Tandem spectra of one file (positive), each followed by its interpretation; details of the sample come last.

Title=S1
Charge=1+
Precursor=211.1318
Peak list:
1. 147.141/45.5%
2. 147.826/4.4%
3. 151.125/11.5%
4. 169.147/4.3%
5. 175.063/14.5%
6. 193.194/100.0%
Composition C12H19O3+; not identified further. This scan alone may not settle the call. Some main peaks are unassigned, so the spectrum may be mixed. RT = 279 s

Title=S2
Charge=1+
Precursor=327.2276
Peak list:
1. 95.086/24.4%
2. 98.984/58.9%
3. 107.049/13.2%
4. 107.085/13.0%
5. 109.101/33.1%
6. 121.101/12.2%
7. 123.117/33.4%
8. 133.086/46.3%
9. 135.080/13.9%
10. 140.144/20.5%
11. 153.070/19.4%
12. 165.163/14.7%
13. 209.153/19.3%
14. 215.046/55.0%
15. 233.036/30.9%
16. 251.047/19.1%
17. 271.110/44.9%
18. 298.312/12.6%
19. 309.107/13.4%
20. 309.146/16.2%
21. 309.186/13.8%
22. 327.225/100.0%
Low-mass fragments fit 165.163 C12H21+, 140.144 C9H18N+, 123.117 C9H15+, 121.101 C9H13+, 109.101 C8H13+, 107.085 C8H11+, 95.086 C7H11+. RT = 165 s

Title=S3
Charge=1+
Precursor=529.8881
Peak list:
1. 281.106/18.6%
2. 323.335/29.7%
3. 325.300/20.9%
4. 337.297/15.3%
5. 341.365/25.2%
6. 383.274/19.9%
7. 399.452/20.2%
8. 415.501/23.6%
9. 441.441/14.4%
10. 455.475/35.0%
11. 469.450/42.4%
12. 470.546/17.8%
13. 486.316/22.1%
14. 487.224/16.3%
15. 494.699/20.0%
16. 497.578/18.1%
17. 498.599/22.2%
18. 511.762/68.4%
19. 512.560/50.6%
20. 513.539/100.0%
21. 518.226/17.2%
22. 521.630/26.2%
Likely inorganic or metal-containing ion. This scan alone may not settle the call. (p = 0.78). RT = 206 s

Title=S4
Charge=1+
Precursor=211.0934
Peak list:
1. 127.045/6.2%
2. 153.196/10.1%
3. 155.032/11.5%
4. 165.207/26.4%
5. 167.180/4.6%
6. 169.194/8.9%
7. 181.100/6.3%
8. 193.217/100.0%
Best ion formula, uncertain: C9H16NaO4+. This ion alone may not settle the call. Some main peaks are unassigned, so the spectrum may be mixed. RT = 221 s

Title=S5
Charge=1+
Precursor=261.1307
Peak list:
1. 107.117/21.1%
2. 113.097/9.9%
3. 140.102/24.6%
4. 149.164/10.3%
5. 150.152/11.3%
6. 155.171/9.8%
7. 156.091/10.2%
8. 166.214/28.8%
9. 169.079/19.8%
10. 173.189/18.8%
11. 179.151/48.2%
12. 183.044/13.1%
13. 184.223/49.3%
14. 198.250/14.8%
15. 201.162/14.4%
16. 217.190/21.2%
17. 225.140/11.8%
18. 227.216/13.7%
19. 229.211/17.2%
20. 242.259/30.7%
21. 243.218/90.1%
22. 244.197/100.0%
Unassigned. RT = 203 s

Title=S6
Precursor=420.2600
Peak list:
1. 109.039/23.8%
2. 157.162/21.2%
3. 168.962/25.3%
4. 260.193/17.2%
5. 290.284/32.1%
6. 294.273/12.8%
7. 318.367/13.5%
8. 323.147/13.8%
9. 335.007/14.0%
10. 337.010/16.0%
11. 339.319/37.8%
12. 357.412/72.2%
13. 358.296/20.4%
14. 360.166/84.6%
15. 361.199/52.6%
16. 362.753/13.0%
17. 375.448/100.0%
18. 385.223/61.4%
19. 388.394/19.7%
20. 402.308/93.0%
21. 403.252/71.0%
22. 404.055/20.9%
Neutral losses: H2O + NH3 to 385.223. Low-mass fragments fit 109.039 C5H5N2O+. RT = 82 s

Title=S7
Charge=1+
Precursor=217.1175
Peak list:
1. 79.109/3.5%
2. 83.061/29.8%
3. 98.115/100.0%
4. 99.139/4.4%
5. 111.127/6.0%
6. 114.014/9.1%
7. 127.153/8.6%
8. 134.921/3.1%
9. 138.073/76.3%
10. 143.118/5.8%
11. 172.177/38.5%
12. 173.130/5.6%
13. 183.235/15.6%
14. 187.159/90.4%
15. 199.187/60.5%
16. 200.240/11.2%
Low-mass fragments fit 143.118 C7H15N2O+, 83.061 C4H7N2+. RT = 210 s

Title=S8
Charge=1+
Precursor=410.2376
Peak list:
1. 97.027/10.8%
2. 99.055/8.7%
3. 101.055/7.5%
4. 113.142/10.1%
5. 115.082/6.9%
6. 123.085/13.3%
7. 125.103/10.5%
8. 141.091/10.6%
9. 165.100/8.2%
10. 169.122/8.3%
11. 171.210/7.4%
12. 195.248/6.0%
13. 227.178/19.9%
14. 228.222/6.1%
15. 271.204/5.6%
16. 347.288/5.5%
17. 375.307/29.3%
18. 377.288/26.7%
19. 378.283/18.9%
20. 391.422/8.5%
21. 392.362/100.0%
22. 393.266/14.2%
Low-mass fragments fit 171.210 C12H27+, 99.055 C4H7N2O+. RT = 194 s

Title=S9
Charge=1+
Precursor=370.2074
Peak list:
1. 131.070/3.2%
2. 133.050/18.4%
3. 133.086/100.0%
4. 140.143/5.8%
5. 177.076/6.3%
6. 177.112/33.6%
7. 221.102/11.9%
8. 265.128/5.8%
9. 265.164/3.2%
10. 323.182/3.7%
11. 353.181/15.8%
Candidate ion formulas, none certain: C15H32NO9+ (80% of fragment height). Neutral losses: NH3 to 353.181. Low-mass fragments fit 140.143 C9H18N+. RT = 259 s

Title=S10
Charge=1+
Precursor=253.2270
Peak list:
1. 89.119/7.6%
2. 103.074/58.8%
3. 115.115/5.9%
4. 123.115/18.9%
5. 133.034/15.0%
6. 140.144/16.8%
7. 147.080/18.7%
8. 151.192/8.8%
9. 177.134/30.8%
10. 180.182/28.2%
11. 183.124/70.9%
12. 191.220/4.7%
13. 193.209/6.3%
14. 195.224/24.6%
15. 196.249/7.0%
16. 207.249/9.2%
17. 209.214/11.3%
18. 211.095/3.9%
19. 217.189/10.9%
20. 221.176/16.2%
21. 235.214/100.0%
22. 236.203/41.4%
C15H29N2O+; most likely C15H28N2O as [M+H]+. No structure assigned. Some main peaks are unassigned, so the spectrum may be mixed. RT = 233 s

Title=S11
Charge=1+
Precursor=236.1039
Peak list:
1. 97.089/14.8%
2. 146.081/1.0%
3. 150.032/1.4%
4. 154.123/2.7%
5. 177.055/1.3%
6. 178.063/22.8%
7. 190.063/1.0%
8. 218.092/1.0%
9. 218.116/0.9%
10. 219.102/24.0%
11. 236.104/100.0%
Candidate ion formulas, none certain: C9H19NO4P+ (91% of fragment height); C14H15NNaO+ (79% of fragment height). RT = 182 s

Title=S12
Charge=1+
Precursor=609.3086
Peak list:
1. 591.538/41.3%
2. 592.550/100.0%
Best ion formula, uncertain: C26H50NaO14+. This ion alone may not settle the call. Some main peaks are unassigned, so the spectrum may be mixed. RT = 237 s

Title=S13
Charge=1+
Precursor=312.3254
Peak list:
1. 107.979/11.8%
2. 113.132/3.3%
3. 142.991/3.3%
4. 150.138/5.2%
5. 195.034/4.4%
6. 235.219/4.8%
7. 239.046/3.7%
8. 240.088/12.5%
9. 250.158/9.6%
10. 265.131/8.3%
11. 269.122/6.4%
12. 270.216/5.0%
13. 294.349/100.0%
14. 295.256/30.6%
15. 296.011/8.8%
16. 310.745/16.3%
Best ion formula, uncertain: C20H42NO+. This scan alone may not settle the call. Some main peaks are unassigned, so the spectrum may be mixed. RT = 62 s

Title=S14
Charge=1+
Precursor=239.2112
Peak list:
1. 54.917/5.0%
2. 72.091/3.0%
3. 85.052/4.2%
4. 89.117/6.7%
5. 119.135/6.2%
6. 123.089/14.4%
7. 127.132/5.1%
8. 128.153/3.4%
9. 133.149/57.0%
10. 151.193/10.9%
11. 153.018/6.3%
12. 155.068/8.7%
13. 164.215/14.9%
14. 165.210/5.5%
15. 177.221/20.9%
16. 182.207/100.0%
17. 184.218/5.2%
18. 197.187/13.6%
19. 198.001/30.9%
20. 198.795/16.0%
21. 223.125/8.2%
Composition C14H27N2O+; not identified further. This scan alone may not settle the call. Some main peaks are unassigned, so the spectrum may be mixed. RT = 151 s

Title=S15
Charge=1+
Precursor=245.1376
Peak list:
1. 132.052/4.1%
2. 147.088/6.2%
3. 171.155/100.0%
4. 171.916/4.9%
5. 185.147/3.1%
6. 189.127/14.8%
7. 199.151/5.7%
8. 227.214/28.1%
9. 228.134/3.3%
Composition C12H21O5+; not identified further. This scan alone may not settle the call. Some main peaks are unassigned, so the spectrum may be mixed. RT = 177 s

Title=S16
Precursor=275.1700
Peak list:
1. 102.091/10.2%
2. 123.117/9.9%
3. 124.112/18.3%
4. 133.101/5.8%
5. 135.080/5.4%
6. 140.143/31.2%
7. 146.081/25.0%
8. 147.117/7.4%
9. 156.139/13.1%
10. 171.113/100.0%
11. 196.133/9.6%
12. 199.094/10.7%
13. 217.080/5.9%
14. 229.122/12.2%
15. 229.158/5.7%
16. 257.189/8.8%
Candidate ion formulas, none certain: C11H23N4O4+ (81% of fragment height). Low-mass fragments fit 146.081 C6H12NO3+. RT = 229 s

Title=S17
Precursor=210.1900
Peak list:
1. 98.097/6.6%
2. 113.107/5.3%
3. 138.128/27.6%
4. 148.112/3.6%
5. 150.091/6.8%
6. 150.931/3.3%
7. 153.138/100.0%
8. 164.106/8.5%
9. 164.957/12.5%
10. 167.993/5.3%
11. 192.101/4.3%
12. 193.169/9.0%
Not annotated. RT = 83 s

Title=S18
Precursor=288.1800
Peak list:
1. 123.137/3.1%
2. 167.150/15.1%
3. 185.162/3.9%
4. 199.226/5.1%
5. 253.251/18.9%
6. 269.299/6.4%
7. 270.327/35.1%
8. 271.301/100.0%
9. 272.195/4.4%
Best ion formula, uncertain: C14H26NO5+. This scan alone may not settle the call. Some main peaks are unassigned, so the spectrum may be mixed. RT = 294 s

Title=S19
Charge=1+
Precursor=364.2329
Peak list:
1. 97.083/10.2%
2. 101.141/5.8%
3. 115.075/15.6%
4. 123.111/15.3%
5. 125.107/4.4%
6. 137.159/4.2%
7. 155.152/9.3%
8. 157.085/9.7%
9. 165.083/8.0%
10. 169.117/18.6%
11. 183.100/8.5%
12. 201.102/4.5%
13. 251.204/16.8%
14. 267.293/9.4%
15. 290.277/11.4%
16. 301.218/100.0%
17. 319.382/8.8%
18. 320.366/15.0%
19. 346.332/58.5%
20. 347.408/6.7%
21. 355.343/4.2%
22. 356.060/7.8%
Best ion formula, uncertain: C17H34NO7+. This scan alone may not settle the call. Some main peaks are unassigned, so the spectrum may be mixed. RT = 255 s

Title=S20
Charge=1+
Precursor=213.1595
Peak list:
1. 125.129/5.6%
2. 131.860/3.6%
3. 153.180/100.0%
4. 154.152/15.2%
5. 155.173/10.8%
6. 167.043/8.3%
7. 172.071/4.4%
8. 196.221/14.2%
Composition C11H21N2O2+; not identified further. This scan alone may not settle the call. Some main peaks are unassigned, so the spectrum may be mixed. RT = 144 s

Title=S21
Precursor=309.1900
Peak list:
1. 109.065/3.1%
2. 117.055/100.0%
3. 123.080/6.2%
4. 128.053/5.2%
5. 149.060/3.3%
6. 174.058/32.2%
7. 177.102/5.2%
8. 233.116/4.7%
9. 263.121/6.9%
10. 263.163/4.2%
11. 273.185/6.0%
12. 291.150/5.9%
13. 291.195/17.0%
Best ion formula, uncertain: C14H29O7+. This spectrum alone may not be enough to confirm it. (p = 0.53). RT = 178 s.
Fragment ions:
123.080 = C8H11O+
117.055 = C5H9O3+
Ranked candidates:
heptaethylene glycol, OCCOCCOCCOCCOCCOCCOCCO as [M+H-H2O]+, p=0.30
21-Crown-7, C1COCCOCCOCCOCCOCCOCCO1 as [M+H]+, p=0.05
none of these, p=0.65

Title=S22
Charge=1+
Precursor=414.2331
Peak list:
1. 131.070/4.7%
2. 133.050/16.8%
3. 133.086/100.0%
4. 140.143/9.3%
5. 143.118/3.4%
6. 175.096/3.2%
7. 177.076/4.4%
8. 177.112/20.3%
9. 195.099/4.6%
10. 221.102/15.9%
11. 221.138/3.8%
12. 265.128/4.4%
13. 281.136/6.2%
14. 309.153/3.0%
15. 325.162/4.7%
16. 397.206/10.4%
Neutral losses: NH3 to 397.206. Low-mass fragments fit 140.143 C9H18N+. RT = 269 s

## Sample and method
Organism: Homo sapiens
Instrument: LTQ Orbitrap Velos
Treatment: icMERS-CoV infection
Material: primary human airway epithelial cells
Time: 36 h
Method: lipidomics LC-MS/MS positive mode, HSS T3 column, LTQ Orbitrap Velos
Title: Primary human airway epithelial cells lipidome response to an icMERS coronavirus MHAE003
